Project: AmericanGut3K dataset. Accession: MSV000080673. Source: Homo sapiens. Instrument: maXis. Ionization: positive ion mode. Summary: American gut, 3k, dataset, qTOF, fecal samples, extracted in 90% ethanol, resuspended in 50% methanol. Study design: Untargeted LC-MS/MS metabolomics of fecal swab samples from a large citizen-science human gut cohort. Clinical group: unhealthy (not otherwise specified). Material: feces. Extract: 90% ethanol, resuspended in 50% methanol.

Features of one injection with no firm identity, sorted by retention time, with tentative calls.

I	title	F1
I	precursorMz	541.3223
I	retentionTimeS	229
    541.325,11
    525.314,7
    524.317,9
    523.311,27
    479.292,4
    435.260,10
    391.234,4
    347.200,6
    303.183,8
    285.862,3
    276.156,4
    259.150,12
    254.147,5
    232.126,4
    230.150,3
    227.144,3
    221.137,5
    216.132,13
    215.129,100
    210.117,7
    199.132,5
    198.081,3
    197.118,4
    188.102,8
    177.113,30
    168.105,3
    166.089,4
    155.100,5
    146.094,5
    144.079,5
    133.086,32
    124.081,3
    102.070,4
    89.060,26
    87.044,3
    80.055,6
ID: Likely formula C25H48O12 ([M+H]+, ion C25H49O12+). A better scan would help confirm this. Confidence 0.90.
Assigned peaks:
- 89.060 = C4H9O2+
- 133.086 = C6H13O3+
- 197.118 = C11H17O3+
- 215.129 = C11H19O4+
- 435.260 = C21H39O9+
- 523.311 = C25H47O11+ (H2O lost)
- 541.325 = C25H49O12+ (precursor)
Ranked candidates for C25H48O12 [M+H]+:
- O=C(O)CCCCCCCC(=O)OCCOCCOCCOCCOCCOCCOCCOCCO (in silico): 0.15
- something else: 0.85

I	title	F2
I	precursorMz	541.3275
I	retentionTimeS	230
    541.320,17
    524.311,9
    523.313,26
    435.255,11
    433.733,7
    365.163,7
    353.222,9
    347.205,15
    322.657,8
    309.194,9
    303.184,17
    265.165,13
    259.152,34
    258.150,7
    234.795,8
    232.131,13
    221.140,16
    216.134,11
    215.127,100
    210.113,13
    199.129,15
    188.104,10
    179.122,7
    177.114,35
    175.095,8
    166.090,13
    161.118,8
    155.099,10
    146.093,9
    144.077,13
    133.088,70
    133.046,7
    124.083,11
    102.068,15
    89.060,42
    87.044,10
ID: Fragments with one fitting formula: 144.077 C5H10N3O2+, 89.060 C4H9O2+, 87.044 C4H7O2+.

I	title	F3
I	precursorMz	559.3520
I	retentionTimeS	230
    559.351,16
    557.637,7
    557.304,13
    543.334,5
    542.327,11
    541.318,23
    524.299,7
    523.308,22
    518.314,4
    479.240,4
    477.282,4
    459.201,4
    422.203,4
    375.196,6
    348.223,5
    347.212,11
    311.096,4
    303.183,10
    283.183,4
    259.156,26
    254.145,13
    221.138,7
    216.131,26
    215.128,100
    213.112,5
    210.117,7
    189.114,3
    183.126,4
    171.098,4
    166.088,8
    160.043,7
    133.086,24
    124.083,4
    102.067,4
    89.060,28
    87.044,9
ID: Neutral losses: NH3 to 542.327. Fragments with one fitting formula: 133.086 C6H13O3+, 89.060 C4H9O2+, 87.044 C4H7O2+.

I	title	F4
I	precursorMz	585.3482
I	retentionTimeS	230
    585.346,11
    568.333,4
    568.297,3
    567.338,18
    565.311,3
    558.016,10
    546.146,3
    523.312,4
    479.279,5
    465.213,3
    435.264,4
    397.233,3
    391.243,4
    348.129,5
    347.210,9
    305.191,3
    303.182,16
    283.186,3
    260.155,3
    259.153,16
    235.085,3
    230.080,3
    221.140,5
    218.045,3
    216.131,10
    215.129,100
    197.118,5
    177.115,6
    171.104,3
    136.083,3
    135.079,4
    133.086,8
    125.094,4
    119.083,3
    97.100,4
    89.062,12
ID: Likely formula C27H52O13 ([M+H]+, ion C27H53O13+). A better scan would help confirm this. Confidence 0.77.
Assigned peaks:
- 97.100 = C7H13+
- 133.086 = C6H13O3+
- 197.118 = C11H17O3+
- 215.129 = C11H19O4+
- 523.312 = C25H47O11+ (C2H6O2 lost)
- 567.338 = C27H51O12+ (H2O lost)
- 585.346 = C27H53O13+ (precursor)
Ranked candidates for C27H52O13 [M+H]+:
- C#CCOCCOCCOCCOCCOCCOCCOCCOCCOCCOCCOCCOCCO: 0.35
- something else: 0.65

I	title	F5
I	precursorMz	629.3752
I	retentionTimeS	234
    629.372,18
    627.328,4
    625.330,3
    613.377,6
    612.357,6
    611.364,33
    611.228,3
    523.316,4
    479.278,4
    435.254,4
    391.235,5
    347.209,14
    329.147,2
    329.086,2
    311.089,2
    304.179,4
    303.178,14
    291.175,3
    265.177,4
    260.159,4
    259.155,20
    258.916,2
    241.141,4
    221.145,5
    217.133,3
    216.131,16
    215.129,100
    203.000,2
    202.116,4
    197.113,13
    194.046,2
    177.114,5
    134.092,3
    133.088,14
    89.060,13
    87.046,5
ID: Best ion formula, uncertain: C29H57O14+. A better scan would help confirm this.

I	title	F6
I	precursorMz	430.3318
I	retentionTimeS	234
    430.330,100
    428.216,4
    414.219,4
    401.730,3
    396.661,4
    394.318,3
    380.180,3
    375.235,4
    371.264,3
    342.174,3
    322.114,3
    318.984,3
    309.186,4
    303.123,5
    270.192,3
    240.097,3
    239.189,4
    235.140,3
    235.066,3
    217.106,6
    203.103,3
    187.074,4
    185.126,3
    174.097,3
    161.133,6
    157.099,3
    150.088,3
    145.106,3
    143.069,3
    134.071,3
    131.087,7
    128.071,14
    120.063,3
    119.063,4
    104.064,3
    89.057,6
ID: The ion is C27H44NO3+.

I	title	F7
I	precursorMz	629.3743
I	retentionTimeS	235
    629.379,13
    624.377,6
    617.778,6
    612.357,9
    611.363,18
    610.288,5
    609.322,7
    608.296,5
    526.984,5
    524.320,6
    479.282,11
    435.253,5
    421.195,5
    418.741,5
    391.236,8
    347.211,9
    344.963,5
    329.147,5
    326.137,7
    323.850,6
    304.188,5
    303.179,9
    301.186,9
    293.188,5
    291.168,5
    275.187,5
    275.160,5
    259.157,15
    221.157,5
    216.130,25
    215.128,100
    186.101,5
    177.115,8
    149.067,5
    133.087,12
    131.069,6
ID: Likely formula C29H56O14 ([M+H]+, ion C29H57O14+). A better scan would help confirm this. Confidence 0.73.
Assigned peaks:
- 131.069 = C6H11O3+
- 133.087 = C6H13O3+
- 215.128 = C11H19O4+
- 611.363 = C29H55O13+ (H2O lost)
- 629.379 = C29H57O14+ (precursor)
Ranked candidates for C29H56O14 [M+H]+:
- C#CCOCCOCCOCCOCCOCCOCCOCCOCCOCCOCCOCCOCCOCCO: 0.27
- something else: 0.73

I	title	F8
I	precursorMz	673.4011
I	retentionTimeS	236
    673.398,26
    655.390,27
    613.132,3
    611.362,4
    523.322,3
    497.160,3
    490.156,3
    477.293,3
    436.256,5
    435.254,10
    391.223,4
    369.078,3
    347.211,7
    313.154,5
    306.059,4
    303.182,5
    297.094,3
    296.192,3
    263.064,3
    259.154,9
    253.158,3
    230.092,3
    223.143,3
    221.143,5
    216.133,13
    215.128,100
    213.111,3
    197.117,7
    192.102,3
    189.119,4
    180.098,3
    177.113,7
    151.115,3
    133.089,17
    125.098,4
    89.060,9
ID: Best ion formula, uncertain: C31H61O15+. A better scan would help confirm this. Confidence 0.80.
Assigned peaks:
- 89.060 = C4H9O2+
- 177.113 = C8H17O4+
- 197.117 = C11H17O3+
- 215.128 = C11H19O4+
- 259.154 = C13H23O5+
- 655.390 = C31H59O14+ (H2O lost)
- 673.398 = C31H61O15+ (precursor)

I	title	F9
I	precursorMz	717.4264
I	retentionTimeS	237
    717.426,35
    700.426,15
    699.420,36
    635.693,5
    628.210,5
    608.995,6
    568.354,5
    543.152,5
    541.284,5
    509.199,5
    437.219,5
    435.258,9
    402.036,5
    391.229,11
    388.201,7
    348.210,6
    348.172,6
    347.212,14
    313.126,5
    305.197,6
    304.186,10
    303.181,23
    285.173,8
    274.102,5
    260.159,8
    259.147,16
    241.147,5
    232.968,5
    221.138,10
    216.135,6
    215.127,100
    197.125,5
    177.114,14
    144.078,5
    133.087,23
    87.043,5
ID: Likely formula C33H64O16 ([M+H]+, ion C33H65O16+). A better scan would help confirm this. Confidence 0.89.
Assigned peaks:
- 133.087 = C6H13O3+
- 215.127 = C11H19O4+
- 221.138 = C10H21O5+
- 303.181 = C15H27O6+
- 305.197 = C15H29O6+
- 391.229 = C26H31O3+
- 435.258 = C21H39O9+
- 717.426 = C33H65O16+ (precursor)
Ranked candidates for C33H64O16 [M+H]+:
- O=C(O)CCCCCCCC(=O)OCCOCCOCCOCCOCCOCCOCCOCCOCCOCCOCCOCCO (in silico): 0.07
- O=C(CCCCCCCC(=O)OCCOCCOCCOCCOCCOCCO)OCCOCCOCCOCCOCCOCCO (in silico): 0.03
- something else: 0.90

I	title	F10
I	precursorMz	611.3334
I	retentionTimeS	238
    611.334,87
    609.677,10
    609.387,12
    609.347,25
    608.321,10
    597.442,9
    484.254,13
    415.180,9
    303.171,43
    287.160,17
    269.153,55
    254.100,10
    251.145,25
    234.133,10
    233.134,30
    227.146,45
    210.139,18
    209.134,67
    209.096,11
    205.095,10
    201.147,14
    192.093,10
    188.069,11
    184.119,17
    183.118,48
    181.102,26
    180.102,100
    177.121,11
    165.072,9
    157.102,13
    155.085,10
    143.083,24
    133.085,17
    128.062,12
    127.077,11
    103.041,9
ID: Fragments with one fitting formula: 155.085 C12H11+.

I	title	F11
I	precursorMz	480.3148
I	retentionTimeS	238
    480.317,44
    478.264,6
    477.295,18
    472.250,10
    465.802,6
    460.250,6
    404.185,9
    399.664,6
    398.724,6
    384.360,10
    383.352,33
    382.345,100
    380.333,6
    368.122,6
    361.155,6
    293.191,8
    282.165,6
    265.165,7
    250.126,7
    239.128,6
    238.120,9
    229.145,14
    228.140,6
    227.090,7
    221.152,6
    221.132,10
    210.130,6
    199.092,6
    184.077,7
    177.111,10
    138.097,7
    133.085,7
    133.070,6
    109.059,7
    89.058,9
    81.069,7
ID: Best ion formula, uncertain: C27H46NO4S+. A better scan would help confirm this.

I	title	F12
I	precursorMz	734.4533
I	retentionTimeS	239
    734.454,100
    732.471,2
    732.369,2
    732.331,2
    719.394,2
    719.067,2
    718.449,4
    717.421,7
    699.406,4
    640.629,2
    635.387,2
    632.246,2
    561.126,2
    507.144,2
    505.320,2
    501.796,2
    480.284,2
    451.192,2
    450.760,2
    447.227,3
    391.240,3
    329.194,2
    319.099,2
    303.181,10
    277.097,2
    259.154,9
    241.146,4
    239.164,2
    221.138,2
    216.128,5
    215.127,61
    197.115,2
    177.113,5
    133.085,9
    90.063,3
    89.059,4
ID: Likely formula C33H64O16 ([M+NH4]+, ion C33H68NO16+). Confidence 0.89.
Assigned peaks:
- 89.059 = C4H9O2+
- 133.085 = C6H13O3+
- 177.113 = C8H17O4+
- 215.127 = C11H19O4+
- 259.154 = C13H23O5+
- 303.181 = C15H27O6+
- 734.454 = C33H68NO16+ (precursor)
Ranked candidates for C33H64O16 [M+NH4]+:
- O=C(O)CCCCCCCC(=O)OCCOCCOCCOCCOCCOCCOCCOCCOCCOCCOCCOCCO (in silico): 0.19
- something else: 0.81

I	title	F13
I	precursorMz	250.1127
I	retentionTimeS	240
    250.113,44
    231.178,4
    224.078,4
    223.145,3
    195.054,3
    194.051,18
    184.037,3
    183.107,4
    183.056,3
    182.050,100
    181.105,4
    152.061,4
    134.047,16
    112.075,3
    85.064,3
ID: Likely formula C11H15N5S ([M+H]+, ion C11H16N5S+). A better scan would help confirm this. Confidence 0.70.
Assigned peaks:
- 134.047 = C5H4N5+
- 182.050 = C6H8N5S+ (C5H8 lost)
- 250.113 = C11H16N5S+ (precursor)
Ranked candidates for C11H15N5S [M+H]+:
- N-(3-methylbut-2-enyl)-2-methylsulfanyl-7H-purin-6-amine, CSc1nc(NCC=C(C)C)c2[nH]cnc2n1: 0.17
- something else: 0.83

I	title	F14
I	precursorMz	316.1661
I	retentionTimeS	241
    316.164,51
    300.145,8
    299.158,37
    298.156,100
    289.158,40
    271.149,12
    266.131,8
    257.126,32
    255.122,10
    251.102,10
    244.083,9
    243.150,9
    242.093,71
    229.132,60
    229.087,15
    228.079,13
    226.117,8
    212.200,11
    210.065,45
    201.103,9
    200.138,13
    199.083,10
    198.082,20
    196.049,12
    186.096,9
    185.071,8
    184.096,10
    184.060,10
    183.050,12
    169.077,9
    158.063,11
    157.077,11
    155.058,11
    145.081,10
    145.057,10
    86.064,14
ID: Neutral losses: H2O to 298.156. Fragments with one fitting formula: 169.077 C11H9N2+.

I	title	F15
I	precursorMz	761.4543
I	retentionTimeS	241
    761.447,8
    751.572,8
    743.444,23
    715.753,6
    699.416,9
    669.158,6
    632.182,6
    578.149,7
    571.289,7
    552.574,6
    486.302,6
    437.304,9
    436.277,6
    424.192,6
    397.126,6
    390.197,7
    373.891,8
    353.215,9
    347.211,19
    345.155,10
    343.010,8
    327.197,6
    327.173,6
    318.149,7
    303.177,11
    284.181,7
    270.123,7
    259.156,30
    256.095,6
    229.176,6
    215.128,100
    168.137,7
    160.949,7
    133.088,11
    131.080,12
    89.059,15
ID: Likely formula C35H68O17 ([M+H]+, ion C35H69O17+). A better scan would help confirm this. Confidence 0.87.
Assigned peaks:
- 89.059 = C4H9O2+
- 215.128 = C11H19O4+
- 345.155 = C16H25O8+
- 699.416 = C33H63O15+ (C2H6O2 lost)
- 743.444 = C35H67O16+ (H2O lost)
- 761.447 = C35H69O17+ (precursor)
Ranked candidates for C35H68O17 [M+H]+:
- O=C(O)CCCCCCCC(=O)OCCOCCOCCOCCOCCOCCOCCOCCOCCOCCOCCOCCOCCO (in silico): 0.15
- something else: 0.85

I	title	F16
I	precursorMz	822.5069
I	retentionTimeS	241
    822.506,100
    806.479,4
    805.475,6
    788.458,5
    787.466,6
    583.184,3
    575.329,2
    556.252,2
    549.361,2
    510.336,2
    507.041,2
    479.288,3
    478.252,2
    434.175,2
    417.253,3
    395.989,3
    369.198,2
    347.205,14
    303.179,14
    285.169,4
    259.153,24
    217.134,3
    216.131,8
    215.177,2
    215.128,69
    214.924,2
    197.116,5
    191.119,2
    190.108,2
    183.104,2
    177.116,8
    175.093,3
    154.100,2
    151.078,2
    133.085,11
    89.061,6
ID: Likely formula C37H72O18 ([M+NH4]+, ion C37H76NO18+). Confidence 0.88.
Assigned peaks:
- 133.085 = C6H13O3+
- 177.116 = C11H15NO+•
- 215.128 = C11H19O4+
- 285.169 = C15H25O5+
- 822.506 = C37H76NO18+ (precursor)
Ranked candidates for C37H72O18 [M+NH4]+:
- O=C(O)CCCCCCCC(=O)OCCOCCOCCOCCOCCOCCOCCOCCOCCOCCOCCOCCOCCOCCO (in silico): 0.19
- something else: 0.81
